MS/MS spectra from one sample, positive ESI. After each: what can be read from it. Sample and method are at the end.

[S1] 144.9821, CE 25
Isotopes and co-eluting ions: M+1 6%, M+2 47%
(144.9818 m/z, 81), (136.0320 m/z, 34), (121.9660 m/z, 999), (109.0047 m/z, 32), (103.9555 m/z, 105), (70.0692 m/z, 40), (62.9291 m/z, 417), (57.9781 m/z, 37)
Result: Likely inorganic or metal-containing ion. Estimated probability 0.80. Eluted at 34.5 min.

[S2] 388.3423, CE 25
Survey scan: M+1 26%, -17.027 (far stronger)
(341.2024 m/z, 154), (327.3648 m/z, 135), (202.0777 m/z, 475), (151.0767 m/z, 146), (151.0694 m/z, 122), (147.0650 m/z, 886) "C6H11O4+", (129.0545 m/z, 999) "C6H9O3+", (111.0441 m/z, 541) "C6H7O2+", (101.0597 m/z, 412) "C5H9O2+", (87.8716 m/z, 115),
(77.9576 m/z, 124)
Result: Likely Di(2-ethylhexyl) adipate, CCCCC(CC)COC(=O)CCCCC(=O)OCC(CC)CCCC or a close isomer (C22H42O4, [M+NH4]+). Likely class: Fatty Acyls. Estimated probability 0.90. Eluted at 34.3 min.
Ranked candidates for C22H42O4 [M+NH4]+: Di(2-ethylhexyl) adipate, CCCCC(CC)COC(=O)CCCCC(=O)OCC(CC)CCCC (0.44); other (0.56)

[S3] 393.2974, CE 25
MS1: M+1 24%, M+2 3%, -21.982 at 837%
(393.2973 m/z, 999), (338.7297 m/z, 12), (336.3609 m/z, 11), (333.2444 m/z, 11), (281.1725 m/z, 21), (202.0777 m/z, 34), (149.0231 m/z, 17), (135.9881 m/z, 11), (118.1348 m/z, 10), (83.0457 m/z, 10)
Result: The ion is C22H42NaO4+. A better scan would help confirm this. Eluted at 34.5 min.

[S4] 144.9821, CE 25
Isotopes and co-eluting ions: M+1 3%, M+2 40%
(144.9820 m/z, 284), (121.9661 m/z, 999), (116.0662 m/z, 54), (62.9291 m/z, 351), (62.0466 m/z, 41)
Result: Likely inorganic or metal-containing ion. Estimated probability 0.65. Eluted at 34.3 min.

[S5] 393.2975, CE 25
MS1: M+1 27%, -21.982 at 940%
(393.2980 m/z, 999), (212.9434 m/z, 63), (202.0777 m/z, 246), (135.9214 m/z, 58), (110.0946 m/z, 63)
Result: The ion is C22H42NaO4+. A better scan would help confirm this. Eluted at 34.3 min.

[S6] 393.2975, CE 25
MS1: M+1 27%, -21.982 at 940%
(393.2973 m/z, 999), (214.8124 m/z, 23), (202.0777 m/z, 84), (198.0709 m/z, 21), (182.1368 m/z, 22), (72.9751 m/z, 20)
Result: The ion is C22H42NaO4+. A better scan would help confirm this. Eluted at 34.3 min.

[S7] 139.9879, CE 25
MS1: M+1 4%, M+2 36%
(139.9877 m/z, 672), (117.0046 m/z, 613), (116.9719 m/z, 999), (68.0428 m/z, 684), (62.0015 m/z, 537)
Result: Likely inorganic or metal-containing ion. A better scan would help confirm this. Estimated probability 0.78. Eluted at 34.3 min.

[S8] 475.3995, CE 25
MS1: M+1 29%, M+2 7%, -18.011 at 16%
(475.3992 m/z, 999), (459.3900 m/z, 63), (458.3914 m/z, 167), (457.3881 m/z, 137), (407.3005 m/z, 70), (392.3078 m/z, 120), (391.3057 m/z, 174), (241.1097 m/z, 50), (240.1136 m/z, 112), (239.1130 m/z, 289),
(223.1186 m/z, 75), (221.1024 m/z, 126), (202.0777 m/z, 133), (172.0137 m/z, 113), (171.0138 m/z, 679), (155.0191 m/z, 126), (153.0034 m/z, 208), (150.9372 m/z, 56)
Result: Precursor loses H2O to 457.3881. No confident formula. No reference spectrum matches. Eluted at 34.4 min.

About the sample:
Sample origin: Homo sapiens
Instrument: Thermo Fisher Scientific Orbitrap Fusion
Clinical group: maternal vitamin D sufficient (25-D >45 ng/mL)
Extract: methanol
Material: breast milk
This injection: vitamin d status: High; chromatography: Reversed phase; Phenomenex Luna C18 (100 mm x 1 mm, 3-micron, 100 angstrom Pore)
Project: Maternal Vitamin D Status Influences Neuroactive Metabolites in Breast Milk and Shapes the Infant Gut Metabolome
